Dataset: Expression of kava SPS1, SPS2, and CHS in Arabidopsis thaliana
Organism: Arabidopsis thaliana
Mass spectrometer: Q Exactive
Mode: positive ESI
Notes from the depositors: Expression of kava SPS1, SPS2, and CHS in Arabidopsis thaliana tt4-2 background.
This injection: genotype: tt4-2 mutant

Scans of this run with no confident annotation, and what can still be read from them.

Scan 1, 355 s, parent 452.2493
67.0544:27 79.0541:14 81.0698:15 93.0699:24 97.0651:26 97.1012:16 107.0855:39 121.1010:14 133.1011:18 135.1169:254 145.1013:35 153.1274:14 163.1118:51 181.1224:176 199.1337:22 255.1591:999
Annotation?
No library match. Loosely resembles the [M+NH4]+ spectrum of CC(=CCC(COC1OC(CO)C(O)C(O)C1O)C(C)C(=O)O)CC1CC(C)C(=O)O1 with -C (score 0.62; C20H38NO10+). Ranked ion formulas (unconfirmed): C20H38NO10+ 0.88. Top candidate: [M+NH4]+ of C20H34O10. Assuming C20H38NO10+: main product ions: 255.1591 C14H23O4+, 181.1224 C11H17O2+, 163.1118 C11H15O+, 135.1169 C10H15+.

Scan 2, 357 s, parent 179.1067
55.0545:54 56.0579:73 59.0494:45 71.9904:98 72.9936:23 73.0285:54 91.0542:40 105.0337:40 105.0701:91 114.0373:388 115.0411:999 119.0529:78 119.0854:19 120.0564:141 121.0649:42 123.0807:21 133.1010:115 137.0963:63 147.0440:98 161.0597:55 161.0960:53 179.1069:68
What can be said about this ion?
The ion is C11H15O2+. Much of the strong signal is not assigned to this ion.

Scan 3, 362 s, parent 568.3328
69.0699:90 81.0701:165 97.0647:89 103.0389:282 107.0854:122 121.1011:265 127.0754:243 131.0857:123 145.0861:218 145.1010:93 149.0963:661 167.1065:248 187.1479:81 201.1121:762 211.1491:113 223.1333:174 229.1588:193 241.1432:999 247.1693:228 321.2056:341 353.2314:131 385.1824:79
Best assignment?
Tentative composition C26H50NO12+.
Annotated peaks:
- 247.1693 C16H23O2+
- 241.1432 C13H21O4+
- 229.1588 C16H21O+
- 223.1333 C13H19O3+
- 211.1491 C16H19+
- 201.1121 C10H17O4+
- 187.1479 C14H19+
- 167.1065 C10H15O2+
- 149.0963 C10H13O+
- 145.1010 C11H13+
- 145.0861 C7H13O3+
- 131.0857 C10H11+
- 127.0754 C7H11O2+
- 121.1011 C9H13+
- 107.0854 C8H11+
- 103.0389 C4H7O3+
- 97.0647 C6H9O+
- 81.0701 C6H9+
- 69.0699 C5H9+
